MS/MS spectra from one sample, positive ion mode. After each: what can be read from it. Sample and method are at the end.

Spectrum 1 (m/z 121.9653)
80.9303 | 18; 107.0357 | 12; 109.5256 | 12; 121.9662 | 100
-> Likely inorganic or metal-containing ion. A better scan would help confirm this. (p = 0.68). RT 8.5 min.

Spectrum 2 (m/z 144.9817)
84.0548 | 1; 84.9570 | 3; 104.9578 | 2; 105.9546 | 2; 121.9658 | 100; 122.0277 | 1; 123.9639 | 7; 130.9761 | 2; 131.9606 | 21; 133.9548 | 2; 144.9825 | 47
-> Likely inorganic or metal-containing ion. (p = 0.80). RT 8.8 min.

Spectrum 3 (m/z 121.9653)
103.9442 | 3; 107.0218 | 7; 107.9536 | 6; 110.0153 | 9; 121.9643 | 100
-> Likely inorganic or metal-containing ion. A better scan would help confirm this. (p = 0.76). RT 9.0 min.

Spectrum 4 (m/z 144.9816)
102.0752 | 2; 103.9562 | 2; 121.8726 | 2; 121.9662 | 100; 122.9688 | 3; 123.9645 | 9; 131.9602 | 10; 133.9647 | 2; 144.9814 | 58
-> Likely inorganic or metal-containing ion. (p = 0.80). RT 9.2 min.

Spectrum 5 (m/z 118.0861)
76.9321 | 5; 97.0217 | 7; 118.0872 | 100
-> Tentative composition C5H12NO2+. A better scan would help confirm this. RT 9.3 min.

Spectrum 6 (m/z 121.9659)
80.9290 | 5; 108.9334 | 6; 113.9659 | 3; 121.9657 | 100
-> Likely inorganic or metal-containing ion. (p = 0.80). RT 9.5 min.

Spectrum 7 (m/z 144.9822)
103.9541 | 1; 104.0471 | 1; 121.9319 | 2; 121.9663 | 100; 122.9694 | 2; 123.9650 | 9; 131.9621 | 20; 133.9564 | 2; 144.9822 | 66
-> Likely inorganic or metal-containing ion. (p = 0.80). RT 9.6 min.

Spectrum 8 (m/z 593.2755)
445.1935 | 3 [C30H25N2O2+]; 446.2041 | 2 [C26H28N3O4+]; 446.2323 | 2 [C28H32NO4+]; 447.2265 | 2 [C27H31N2O4+]; 460.2145 | 6; 461.2346 | 5 [C30H29N4O+]; 491.2577 | 2; 504.2318 | 2; 505.2222 | 5 [C31H29N4O3+ (loss of C4H8O2)]; 506.2244 | 2; 533.2544 | 11 [C33H33N4O3+ (loss of C2H4O2)]; 555.0441 | 2; 591.2593 | 4; 593.2766 | 100 [C35H37N4O5+ precursor]
-> Tentative composition C35H37N4O5+. (p = 0.75). RT 10.0 min.

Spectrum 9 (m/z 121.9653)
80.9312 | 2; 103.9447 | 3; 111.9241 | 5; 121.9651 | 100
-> Likely inorganic or metal-containing ion. A better scan would help confirm this. (p = 0.77). RT 10.0 min.

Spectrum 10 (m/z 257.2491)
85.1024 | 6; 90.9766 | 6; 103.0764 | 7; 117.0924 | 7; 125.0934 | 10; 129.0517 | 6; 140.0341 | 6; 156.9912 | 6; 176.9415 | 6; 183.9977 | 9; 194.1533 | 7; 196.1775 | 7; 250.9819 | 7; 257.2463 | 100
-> The ion is C16H33O2+. A better scan would help confirm this. RT 10.2 min.

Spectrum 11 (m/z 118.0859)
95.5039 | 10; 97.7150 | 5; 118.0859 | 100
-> The ion is C5H12NO2+. A better scan would help confirm this. RT 10.3 min.

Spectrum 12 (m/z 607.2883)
264.1266 | 5; 417.2063 | 5; 431.1821 | 7; 433.1965 | 8; 445.2014 | 8; 446.2005 | 6; 447.2203 | 10 [C29H27N4O+]; 460.2261 | 10 [C32H30NO2+]; 505.2148 | 5; 506.2226 | 5 [C35H28N3O+]; 533.2477 | 13; 534.2535 | 6; 535.2708 | 10 [C33H35N4O3+ (loss of C3H4O2)]; 607.2897 | 100 [C36H39N4O5+ precursor]
-> Tentative composition C36H39N4O5+. A better scan would help confirm this. (p = 0.77). RT 10.3 min.
Possible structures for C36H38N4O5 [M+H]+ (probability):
15% C=CC1=C(C)C2=NC1=CC1=NC(=CC3=NC(=Cc4[nH]c(c(=C(C)O)c4C)=C2)C(C)=C3CCC(=O)OC)C(CCC(=O)OC)=C1C
13% C=CC1=C(C)C2=NC1=Cc1[nH]c(c(=C(C)O)c1C)=CC1=NC(=CC3=NC(=C2)C(C)=C3CCC(=O)OC)C(CCC(=O)OC)=C1C
8% C=Cc1c(C)c2cc3[nH]c(c(C)c3C=C)c(=O)c3nc(cc4[nH]c(cc1[nH]2)c(C)c4CCC(=O)OC)C(CCC(=O)OC)=C3C
7% C=Cc1c(C)c2cc3nc(cc4[nH]c(cc5nc(cc1[nH]2)C1(C)OC51C=C)c(C)c4CCC(=O)OC)C(CCC(=O)OC)=C3C
4% C=CC1=C(C)C2=NC1=CC1=C(O)C(C)(C=C)C(=CC3=NC(=CC4=NC(=C2)C(C)=C4CCC(=O)OC)C(CCC(=O)OC)=C3C)N1
53% other

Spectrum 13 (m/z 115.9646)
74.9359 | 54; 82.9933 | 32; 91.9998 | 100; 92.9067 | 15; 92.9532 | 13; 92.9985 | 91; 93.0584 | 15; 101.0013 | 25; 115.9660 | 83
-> Likely inorganic or metal-containing ion. A better scan would help confirm this. (p = 0.60). RT 10.4 min.

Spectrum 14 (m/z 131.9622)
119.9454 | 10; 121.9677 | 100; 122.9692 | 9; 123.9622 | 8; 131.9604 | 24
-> Likely inorganic or metal-containing ion. A better scan would help confirm this. (p = 0.76). RT 10.5 min.

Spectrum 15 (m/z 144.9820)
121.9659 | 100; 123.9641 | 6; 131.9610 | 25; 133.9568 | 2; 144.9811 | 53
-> Likely inorganic or metal-containing ion. (p = 0.80). RT 10.5 min.

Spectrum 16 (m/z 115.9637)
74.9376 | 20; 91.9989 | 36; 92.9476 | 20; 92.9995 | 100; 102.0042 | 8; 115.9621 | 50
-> Likely inorganic or metal-containing ion. A better scan would help confirm this. (p = 0.70). RT 10.8 min.

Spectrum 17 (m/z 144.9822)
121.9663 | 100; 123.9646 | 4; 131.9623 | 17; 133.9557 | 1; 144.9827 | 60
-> Likely inorganic or metal-containing ion. (p = 0.80). RT 10.8 min.

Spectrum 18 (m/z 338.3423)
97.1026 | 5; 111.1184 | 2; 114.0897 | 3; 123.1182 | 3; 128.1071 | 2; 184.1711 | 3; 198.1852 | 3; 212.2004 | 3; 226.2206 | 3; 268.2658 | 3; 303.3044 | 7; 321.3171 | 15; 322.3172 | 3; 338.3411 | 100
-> The ion is C22H44NO+. A better scan would help confirm this. RT 11.4 min.

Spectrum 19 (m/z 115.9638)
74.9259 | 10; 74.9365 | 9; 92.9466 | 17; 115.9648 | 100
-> Likely inorganic or metal-containing ion. (p = 0.80). RT 12.4 min.

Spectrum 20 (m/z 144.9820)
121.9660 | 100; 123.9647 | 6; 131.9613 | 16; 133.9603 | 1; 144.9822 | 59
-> Likely inorganic or metal-containing ion. (p = 0.80). RT 12.4 min.

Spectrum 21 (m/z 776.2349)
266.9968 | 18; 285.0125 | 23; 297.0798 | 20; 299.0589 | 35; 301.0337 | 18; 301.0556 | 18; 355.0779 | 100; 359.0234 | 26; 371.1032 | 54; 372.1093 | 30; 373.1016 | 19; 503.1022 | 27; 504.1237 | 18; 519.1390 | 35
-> Likely siloxane background ion. A better scan would help confirm this. (p = 0.93). RT 12.8 min.

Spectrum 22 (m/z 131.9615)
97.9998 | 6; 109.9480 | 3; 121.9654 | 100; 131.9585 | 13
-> Likely inorganic or metal-containing ion. A better scan would help confirm this. (p = 0.74). RT 13.0 min.

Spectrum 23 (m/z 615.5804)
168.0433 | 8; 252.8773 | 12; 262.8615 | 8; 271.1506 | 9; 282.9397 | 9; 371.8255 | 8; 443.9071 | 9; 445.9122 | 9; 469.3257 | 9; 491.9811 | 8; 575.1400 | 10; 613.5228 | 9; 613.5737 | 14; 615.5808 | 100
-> The ion is C38H76N2NaO2+. Another ion of the same compound would help confirm this. RT 13.0 min.

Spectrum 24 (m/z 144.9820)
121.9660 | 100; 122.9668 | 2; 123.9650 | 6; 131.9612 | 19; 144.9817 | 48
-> Likely inorganic or metal-containing ion. (p = 0.80). RT 13.1 min.

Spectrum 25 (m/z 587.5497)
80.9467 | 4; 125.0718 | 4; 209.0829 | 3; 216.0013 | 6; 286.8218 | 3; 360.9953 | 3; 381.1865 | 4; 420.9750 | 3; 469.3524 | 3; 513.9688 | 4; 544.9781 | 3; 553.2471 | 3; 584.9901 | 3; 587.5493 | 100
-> The ion is C36H72N2NaO2+. Another ion of the same compound would help confirm this. RT 13.1 min.

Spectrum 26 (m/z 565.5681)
281.2961 | 8 [C18H37N2+]; 282.2809 | 32; 282.6877 | 2; 283.2812 | 9; 299.3049 | 25 [C18H39N2O+]; 300.3019 | 2; 301.3195 | 2 [C18H41N2O+]; 309.3266 | 17 [C20H41N2+]; 310.3111 | 35 [C20H40NO+]; 311.3130 | 12; 312.3247 | 2 [C20H42NO+]; 327.3399 | 14; 328.3392 | 3; 565.5678 | 100
-> Likely N-[2-(hexadecanoylamino)ethyl]octadecanamide, CCCCCCCCCCCCCCCCCC(=O)NCCNC(=O)CCCCCCCCCCCCCCC or a close isomer (C36H72N2O2, [M+H]+). Likely class: Fatty Acyls. A better scan would help confirm this. (p = 0.74). RT 13.1 min.
Possible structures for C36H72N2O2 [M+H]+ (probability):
74% N-[2-(hexadecanoylamino)ethyl]octadecanamide, CCCCCCCCCCCCCCCCCC(=O)NCCNC(=O)CCCCCCCCCCCCCCC
26% other

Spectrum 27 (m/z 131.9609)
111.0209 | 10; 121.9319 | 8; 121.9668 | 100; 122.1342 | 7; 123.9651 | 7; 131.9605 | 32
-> Likely inorganic or metal-containing ion. A better scan would help confirm this. (p = 0.72). RT 13.5 min.

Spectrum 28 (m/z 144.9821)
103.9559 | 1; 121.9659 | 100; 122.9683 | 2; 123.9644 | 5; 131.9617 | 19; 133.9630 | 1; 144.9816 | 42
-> Likely inorganic or metal-containing ion. (p = 0.80). RT 13.6 min.

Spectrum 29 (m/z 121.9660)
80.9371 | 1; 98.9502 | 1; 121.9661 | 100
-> Likely inorganic or metal-containing ion. A better scan would help confirm this. (p = 0.74). RT 13.8 min.

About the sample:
Sample origin: Citrus medica
Instrument: maXis 4G
Study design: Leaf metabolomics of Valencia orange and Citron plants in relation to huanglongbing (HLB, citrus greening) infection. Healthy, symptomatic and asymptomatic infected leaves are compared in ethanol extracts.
Sample metadata: material: leaf; extract: ethanol; strain: Citron
Study: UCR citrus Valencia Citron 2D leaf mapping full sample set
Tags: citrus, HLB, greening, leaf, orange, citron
